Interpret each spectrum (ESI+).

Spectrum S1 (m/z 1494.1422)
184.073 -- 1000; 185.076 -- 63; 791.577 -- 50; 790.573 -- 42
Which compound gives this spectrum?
Tentatively the lipid PC O-32:0;O (C40H82NO8P, [2M+Na]+). This ion alone may not settle the call. Estimated probability 0.77. Retention 9.2 min. CE 25.

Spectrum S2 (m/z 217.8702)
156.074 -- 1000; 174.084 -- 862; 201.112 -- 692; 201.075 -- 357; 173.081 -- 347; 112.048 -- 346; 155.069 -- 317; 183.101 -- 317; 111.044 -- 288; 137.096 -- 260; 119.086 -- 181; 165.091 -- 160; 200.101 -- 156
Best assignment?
No confident match or formula. Retention 9.3 min. CE 25.

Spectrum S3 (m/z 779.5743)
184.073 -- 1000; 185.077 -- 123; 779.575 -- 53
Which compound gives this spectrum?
Best ion formula, uncertain: C45H81NO7P+. Retention 9.4 min. CE 25.

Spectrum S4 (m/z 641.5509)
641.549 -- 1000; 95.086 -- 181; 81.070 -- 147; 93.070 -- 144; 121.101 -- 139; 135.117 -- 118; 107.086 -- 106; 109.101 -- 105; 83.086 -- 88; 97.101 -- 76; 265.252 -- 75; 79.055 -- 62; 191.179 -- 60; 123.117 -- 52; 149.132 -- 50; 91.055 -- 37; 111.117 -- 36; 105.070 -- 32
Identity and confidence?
Best ion formula, uncertain: C42H73O4+. Retention 9.5 min. CE 25.
Fragment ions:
- m/z 641.549 C42H73O4+ precursor
- m/z 265.252 C18H33O+
- m/z 191.179 C14H23+
- m/z 149.132 C11H17+
- m/z 135.117 C10H15+
- m/z 123.117 C9H15+
- m/z 121.101 C9H13+
- m/z 111.117 C8H15+
- m/z 109.101 C8H13+
- m/z 107.086 C8H11+
- m/z 105.070 C8H9+
- m/z 97.101 C7H13+
- m/z 95.086 C7H11+
- m/z 93.070 C7H9+
- m/z 91.055 C7H7+
- m/z 83.086 C6H11+
- m/z 81.070 C6H9+
- m/z 79.055 C6H7+

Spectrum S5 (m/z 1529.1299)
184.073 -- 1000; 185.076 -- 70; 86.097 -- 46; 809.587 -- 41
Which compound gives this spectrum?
Likely the lipid PC 34:3 (C42H78NO8P, [2M+NH4]+). This ion alone may not settle the call. Estimated probability 0.82. Retention 9.6 min. CE 25.
Fragment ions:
- m/z 184.073 C5H15NO4P+
- m/z 86.097 C5H12N+

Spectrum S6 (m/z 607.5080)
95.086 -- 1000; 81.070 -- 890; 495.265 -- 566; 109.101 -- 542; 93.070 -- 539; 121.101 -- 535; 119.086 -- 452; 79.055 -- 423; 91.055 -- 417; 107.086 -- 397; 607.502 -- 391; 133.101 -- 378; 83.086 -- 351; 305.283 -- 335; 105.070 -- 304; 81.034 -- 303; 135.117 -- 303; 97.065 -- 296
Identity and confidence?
Low-mass fragments fit 135.117 C10H15+, 133.101 C10H13+, 121.101 C9H13+, 119.086 C9H11+, 109.101 C8H13+, 107.086 C8H11+, 105.070 C8H9+, 97.065 C6H9O+, 95.086 C7H11+, 93.070 C7H9+, 91.055 C7H7+, 83.086 C6H11+, 81.070 C6H9+, 81.034 C5H5O+, 79.055 C6H7+. Commonly read as 91.055 (benzyl or tropylium), though other structures fit. Retention 9.6 min. CE 25.

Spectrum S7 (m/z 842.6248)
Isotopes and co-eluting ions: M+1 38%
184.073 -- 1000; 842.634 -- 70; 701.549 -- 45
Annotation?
Best ion formula, uncertain: C47H89NO9P+. Retention 9.7 min. CE 25.
Fragment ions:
- m/z 842.634 C47H89NO9P+ precursor
- m/z 701.549 C40H78O7P+
- m/z 184.073 C5H15NO4P+

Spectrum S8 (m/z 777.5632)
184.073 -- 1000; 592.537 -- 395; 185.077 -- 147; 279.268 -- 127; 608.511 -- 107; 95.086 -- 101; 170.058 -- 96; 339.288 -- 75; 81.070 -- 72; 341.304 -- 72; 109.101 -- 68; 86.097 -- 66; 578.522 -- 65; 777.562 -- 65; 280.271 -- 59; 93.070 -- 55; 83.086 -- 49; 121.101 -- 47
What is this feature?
Low-mass fragments fit 109.101 C8H13+, 95.086 C7H11+, 93.070 C7H9+, 86.097 C5H12N+, 81.070 C6H9+. Retention 9.9 min. CE 25.

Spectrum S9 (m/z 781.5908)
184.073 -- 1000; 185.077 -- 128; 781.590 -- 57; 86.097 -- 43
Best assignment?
Best ion formula, uncertain: C45H83NO7P+. Retention 10.0 min. CE 25.

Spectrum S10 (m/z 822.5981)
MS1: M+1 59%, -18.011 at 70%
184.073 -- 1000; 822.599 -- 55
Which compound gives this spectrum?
Likely formula C47H84NO8P ([M+H]+, ion C47H85NO8P+). Class: Glycerophospholipids. Estimated probability 0.90. Retention 10.0 min. CE 25.
Fragment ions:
- m/z 822.599 C47H85NO8P+ precursor
- m/z 184.073 C5H15NO4P+

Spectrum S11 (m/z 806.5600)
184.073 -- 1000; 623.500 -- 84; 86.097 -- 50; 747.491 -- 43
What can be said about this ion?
Best ion formula, uncertain: C46H79NO8P+. The selected precursor is its M+2 isotope peak. Estimated probability 0.53. The spectrum may be mixed. Retention 10.3 min. CE 25.

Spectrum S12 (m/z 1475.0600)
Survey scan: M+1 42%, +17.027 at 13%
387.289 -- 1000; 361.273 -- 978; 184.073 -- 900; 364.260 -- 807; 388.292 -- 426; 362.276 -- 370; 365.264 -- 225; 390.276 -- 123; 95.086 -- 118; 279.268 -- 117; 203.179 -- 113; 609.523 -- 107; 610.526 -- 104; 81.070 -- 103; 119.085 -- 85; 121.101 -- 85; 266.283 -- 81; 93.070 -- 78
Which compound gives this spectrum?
Low-mass fragments fit 121.101 C9H13+, 119.085 C9H11+, 95.086 C7H11+, 93.070 C7H9+, 81.070 C6H9+. Retention 10.3 min. CE 25.

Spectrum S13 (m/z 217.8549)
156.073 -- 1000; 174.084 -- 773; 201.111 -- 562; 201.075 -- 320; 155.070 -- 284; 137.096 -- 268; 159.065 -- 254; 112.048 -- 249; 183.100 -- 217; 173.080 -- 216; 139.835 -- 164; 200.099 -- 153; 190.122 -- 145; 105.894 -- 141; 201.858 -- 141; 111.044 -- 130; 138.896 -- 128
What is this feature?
Not annotated. Retention 10.4 min. CE 25.

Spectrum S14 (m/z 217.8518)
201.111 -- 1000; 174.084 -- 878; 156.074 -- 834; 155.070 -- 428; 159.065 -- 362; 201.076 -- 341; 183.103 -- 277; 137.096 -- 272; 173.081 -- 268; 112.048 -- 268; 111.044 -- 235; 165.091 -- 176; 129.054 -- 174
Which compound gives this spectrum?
Unknown. Retention 10.7 min. CE 25.

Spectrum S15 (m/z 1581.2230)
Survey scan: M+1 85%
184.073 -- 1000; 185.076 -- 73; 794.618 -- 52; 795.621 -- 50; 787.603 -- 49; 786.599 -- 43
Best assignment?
Tentatively the lipid PE O-40:4 (C45H84NO7P, [2M+NH4]+). This ion alone may not settle the call. Estimated probability 0.66. Retention 10.7 min. CE 25.
Fragment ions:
- m/z 184.073 C5H15NO4P+

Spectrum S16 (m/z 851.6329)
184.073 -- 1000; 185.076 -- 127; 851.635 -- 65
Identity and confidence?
Best ion formula, uncertain: C49H89NO8P+. Retention 10.9 min. CE 25.

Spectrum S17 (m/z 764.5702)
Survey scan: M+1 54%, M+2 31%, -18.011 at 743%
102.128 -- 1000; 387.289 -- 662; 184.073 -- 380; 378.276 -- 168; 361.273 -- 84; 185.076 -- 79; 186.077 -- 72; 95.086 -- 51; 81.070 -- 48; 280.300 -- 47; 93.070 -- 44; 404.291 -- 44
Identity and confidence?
Low-mass fragments fit 102.128 C6H16N+, 95.086 C7H11+. Retention 11.0 min. CE 25.

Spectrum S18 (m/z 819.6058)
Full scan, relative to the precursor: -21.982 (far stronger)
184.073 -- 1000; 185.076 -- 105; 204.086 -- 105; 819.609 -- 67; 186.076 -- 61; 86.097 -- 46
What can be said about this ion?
Tentatively the lipid PC O-40:7 (C48H84NO7P, [M+H]+). The selected precursor is its M+1 isotope peak. Estimated probability 0.66. Retention 11.1 min. CE 25.

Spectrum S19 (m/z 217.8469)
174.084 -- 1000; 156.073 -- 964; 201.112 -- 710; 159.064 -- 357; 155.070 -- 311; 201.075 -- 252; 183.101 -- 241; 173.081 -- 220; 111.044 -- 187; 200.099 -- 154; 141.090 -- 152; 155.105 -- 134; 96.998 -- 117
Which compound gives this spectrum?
Unknown. Retention 11.1 min. CE 25.

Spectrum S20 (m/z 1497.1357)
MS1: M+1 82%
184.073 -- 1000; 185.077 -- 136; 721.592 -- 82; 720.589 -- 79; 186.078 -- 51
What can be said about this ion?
Best ion formula, uncertain: C84H160N3O14P2+. Retention 11.2 min. CE 25.
Fragment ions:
- m/z 184.073 C5H15NO4P+

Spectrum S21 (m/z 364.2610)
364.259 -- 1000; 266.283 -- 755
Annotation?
Likely the lipid SPBP 18:0;O2 (C18H40NO5P, [M+H-H2O]+). Estimated probability 0.73. Retention 11.2 min. CE 25.
Fragment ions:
- m/z 364.259 C18H39NO4P+ precursor
- m/z 266.283 C18H36N+ (H3PO4 lost)

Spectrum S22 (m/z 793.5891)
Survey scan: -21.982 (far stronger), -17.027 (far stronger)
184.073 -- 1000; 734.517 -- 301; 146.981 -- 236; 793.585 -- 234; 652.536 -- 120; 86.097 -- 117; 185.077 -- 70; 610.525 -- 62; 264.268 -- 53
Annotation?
Best ion formula, uncertain: C44H84NNaO7P+. Class: Glycerophospholipids. The selected precursor is its M+1 isotope peak. Estimated probability 0.75. Retention 11.2 min. CE 25.

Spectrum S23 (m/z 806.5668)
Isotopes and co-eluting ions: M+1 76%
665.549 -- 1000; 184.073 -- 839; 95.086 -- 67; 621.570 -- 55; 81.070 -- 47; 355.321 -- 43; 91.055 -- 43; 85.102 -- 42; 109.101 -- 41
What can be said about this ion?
Ion formula C46H81NO8P+; adduct and structure open. Retention 11.2 min. CE 25.

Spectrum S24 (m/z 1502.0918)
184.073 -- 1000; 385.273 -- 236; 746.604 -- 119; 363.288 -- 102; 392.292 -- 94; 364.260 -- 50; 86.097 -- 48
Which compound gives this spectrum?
Best ion formula, uncertain: C84H156N2NaO14P2+. Retention 11.2 min. CE 25.
Fragment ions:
- m/z 363.288 C21H40NaO3+
- m/z 86.097 C5H12N+

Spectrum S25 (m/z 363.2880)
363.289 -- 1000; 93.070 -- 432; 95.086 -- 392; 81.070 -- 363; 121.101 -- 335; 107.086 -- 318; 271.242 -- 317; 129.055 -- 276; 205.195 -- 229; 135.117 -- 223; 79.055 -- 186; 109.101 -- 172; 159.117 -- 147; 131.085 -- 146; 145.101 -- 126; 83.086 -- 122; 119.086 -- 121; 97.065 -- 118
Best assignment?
Likely the lipid MG 20:3 (C23H40O4, [M+H-H2O]+). Estimated probability 0.90. Retention 11.2 min. CE 25.
Fragment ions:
- m/z 363.289 C23H39O3+ precursor
- m/z 271.242 C20H31+ (C3H8O3 lost)
- m/z 205.195 C15H25+
- m/z 159.117 C12H15+
- m/z 145.101 C11H13+
- m/z 135.117 C10H15+
- m/z 131.085 C10H11+
- m/z 129.055 C6H9O3+
- m/z 121.101 C9H13+
- m/z 119.086 C9H11+
- m/z 109.101 C8H13+
- m/z 107.086 C8H11+
- m/z 97.065 C6H9O+
- m/z 95.086 C7H11+
- m/z 93.070 C7H9+
- m/z 83.086 C6H11+
- m/z 81.070 C6H9+
- m/z 79.055 C6H7+

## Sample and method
Organism or sample type: Homo sapiens
MS platform: ABI Sciex 6600 TripleTOF
Genotype: circLARP2 knockout
Material: Cultured cells
Strain: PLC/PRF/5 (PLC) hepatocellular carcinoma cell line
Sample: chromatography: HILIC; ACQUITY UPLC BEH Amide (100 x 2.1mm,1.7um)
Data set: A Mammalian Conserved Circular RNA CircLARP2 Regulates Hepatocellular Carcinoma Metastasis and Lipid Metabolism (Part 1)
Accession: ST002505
